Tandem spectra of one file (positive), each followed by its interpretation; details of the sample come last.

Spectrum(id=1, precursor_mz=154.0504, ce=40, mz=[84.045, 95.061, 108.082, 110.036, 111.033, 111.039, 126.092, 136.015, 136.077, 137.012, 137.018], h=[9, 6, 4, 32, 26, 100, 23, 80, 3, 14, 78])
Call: By mass alone: 110.036 C4H4N3O+, 84.045 C4H6NO+.

Spectrum(id=2, precursor_mz=237.0870, ce=30, mz=[55.055, 70.066, 72.081, 81.034, 84.081, 86.097, 101.060, 105.045, 129.103, 132.082, 136.076, 137.072, 137.108, 138.053, 140.033, 140.069, 145.077, 146.061, 146.098, 163.124, 174.056, 174.092, 178.088, 191.071, 191.083, 191.119, 192.067, 192.103, 201.104, 202.051, 209.130, 219.078, 219.114, 220.061, 220.098, 237.087], h=[8, 5, 13, 14, 8, 6, 16, 5, 11, 13, 11, 26, 5, 8, 12, 4, 4, 5, 4, 18, 4, 4, 15, 4, 8, 23, 13, 13, 5, 3, 4, 7, 26, 6, 3, 100], ann=["C4H7+", "C4H8N+", "", "C5H5O+", "C5H10N+", "", "C5H9O2+", "C6H5N2+", "", "C9H10N+", "C8H10NO+", "C7H9N2O+", "C8H13N2+ (C3O4 lost)", "", "", "", "C9H9N2+ (C2H4O4 lost)", "C9H8NO+ (C2H5NO3 lost)", "C10H12N+ (CHNO4 lost)", "", "C10H8NO2+ (CH5NO2 lost)", "", "C10H12NO2+ (CHNO2 lost)", "", "C10H11N2O2+ (CH2O2 lost)", "", "C10H10NO3+ (CH3NO lost)", "", "", "C11H8NO3+ (H2O + NH3 lost)", "", "C11H11N2O3+ (H2O lost)", "", "", "", "precursor"])
Call: Ion formula probably C11H13N2O4+. A better scan would help confirm this.

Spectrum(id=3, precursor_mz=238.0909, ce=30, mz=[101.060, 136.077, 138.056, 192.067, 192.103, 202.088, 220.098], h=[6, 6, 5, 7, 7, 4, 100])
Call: Reads as calcium adduct ion (CaC6H20N3O2S+).

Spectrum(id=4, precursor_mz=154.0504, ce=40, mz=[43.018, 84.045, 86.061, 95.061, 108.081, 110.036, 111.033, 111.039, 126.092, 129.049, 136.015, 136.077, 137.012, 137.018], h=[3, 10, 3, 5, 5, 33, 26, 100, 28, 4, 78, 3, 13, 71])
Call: By mass alone: 110.036 C4H4N3O+, 84.045 C4H6NO+.

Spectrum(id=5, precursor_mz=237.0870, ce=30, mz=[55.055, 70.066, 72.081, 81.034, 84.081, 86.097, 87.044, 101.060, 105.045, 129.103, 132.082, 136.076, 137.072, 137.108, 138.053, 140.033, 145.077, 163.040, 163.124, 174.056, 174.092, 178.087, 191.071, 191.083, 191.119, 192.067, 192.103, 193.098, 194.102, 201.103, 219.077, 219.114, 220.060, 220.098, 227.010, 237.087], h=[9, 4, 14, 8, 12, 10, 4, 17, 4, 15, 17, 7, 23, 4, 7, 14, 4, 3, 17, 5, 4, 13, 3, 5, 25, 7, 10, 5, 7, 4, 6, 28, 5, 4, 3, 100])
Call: Ion formula probably C11H13N2O4+. A better scan would help confirm this.

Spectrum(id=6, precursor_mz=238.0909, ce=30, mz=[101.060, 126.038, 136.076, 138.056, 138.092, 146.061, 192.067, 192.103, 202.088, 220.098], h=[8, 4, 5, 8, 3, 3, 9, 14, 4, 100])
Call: Ion formula probably C11H13N2O4+. What was isolated is the M+1 isotope of that ion.

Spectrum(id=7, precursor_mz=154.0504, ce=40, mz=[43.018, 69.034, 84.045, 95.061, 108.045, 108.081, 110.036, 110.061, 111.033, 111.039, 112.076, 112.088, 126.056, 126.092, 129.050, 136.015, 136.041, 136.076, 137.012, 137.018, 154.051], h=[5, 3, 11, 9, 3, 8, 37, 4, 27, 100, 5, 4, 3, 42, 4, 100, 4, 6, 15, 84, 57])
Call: By mass alone: 110.036 C4H4N3O+, 84.045 C4H6NO+, 43.018 C2H3O+.

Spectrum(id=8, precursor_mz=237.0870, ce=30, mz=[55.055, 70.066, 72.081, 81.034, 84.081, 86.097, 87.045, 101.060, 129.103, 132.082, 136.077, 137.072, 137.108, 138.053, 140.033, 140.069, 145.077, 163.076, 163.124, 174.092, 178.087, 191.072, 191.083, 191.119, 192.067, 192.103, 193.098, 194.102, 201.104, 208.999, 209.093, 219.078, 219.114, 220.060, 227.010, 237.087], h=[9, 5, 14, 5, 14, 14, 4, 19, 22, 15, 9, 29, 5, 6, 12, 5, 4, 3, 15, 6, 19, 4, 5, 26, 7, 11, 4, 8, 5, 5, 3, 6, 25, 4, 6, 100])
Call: Ion formula probably C11H13N2O4+. A better scan would help confirm this.

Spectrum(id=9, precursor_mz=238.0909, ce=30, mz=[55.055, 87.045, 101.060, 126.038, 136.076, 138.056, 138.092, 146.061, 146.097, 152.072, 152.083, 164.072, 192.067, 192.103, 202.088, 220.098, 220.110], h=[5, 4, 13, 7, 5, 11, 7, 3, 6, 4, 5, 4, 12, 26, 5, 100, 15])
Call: Ion formula probably C11H13N2O4+. What was isolated is the M+1 isotope of that ion.

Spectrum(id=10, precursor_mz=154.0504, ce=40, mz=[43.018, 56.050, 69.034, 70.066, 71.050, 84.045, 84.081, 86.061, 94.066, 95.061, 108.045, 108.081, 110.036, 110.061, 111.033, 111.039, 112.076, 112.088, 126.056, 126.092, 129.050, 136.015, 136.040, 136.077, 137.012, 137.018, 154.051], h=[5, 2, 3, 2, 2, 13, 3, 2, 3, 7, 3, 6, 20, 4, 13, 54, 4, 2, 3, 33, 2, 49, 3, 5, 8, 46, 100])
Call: By mass alone: 126.056 C6H8NO2+, 110.061 C6H8NO+, 110.036 C4H4N3O+, 108.045 C6H6NO+, 94.066 C6H8N+, 84.045 C4H6NO+, 69.034 C4H5O+, 43.018 C2H3O+. Often a marker: 84.045 (glutamate or glutamine fragment); isomers are possible.

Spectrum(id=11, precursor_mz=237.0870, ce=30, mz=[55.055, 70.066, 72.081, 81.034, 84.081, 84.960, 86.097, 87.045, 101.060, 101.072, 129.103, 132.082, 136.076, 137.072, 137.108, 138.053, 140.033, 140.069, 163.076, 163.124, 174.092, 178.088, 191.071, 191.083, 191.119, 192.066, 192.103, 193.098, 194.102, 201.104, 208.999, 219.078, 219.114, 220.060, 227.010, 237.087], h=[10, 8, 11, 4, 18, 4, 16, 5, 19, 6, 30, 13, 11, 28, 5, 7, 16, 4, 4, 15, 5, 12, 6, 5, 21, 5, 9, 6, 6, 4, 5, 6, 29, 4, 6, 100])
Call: Ion formula probably C11H13N2O4+. A better scan would help confirm this.

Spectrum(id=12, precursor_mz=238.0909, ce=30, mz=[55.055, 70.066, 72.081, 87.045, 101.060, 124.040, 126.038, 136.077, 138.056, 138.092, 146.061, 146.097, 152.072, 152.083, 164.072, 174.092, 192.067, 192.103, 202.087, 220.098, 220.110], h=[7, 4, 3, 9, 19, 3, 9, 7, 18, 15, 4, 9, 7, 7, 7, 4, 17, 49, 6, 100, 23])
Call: Ion formula probably C11H13N2O4+. What was isolated is the M+1 isotope of that ion.

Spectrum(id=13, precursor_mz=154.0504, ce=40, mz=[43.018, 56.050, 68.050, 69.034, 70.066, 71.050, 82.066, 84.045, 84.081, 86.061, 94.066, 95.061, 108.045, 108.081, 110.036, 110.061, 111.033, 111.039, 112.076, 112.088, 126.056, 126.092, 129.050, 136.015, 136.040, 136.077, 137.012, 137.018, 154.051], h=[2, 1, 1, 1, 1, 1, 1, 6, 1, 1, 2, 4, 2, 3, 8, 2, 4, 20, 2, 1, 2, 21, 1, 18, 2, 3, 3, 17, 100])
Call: Neutral losses: CO to 126.056, CO2 to 110.061. By mass alone: 126.056 C6H8NO2+, 110.061 C6H8NO+, 110.036 C4H4N3O+, 108.045 C6H6NO+, 94.066 C6H8N+, 84.045 C4H6NO+, 69.034 C4H5O+, 43.018 C2H3O+. Often a marker: 84.045 (glutamate or glutamine fragment); isomers are possible.

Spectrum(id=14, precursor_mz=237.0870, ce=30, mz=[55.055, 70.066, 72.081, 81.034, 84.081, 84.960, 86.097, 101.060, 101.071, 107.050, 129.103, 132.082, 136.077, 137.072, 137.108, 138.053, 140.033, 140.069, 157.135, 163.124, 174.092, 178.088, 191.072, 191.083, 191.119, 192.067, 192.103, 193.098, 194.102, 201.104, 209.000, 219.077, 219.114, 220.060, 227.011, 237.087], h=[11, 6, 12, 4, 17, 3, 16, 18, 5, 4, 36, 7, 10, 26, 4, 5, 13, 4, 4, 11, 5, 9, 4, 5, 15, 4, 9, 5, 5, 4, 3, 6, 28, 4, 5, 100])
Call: Ion formula probably C11H13N2O4+. A better scan would help confirm this.

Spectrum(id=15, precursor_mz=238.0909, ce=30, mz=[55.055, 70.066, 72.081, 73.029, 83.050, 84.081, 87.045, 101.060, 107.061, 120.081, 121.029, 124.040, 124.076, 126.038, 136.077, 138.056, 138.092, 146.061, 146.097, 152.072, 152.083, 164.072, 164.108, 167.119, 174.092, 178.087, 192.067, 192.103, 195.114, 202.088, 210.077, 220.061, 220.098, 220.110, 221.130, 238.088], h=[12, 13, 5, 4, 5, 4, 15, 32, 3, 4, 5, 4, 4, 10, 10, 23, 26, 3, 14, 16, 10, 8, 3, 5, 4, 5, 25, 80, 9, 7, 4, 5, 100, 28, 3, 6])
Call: Ion formula probably C11H13N2O4+. What was isolated is the M+1 isotope of that ion.

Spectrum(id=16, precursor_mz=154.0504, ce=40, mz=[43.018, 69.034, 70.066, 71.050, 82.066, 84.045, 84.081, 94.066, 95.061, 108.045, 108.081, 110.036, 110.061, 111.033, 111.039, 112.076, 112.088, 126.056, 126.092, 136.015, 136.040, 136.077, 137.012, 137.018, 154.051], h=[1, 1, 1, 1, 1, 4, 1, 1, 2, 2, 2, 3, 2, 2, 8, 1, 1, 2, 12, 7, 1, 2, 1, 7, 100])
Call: Likely formula C7H7NO3 ([M+H]+, ion C7H8NO3+).

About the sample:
Instrument: Thermo Orbitrap Exploris 480
Study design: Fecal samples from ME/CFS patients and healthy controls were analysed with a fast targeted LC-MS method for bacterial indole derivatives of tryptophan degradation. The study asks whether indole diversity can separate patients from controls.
Sample metadata: material: feces; extract: 50% methanol, C18 solid phase extraction; clinical group: healthy control; condition: Control; chromatography: Reversed phase; CORTECS UPLC T3 (50 x 2.1mm, 1.6um)
Project: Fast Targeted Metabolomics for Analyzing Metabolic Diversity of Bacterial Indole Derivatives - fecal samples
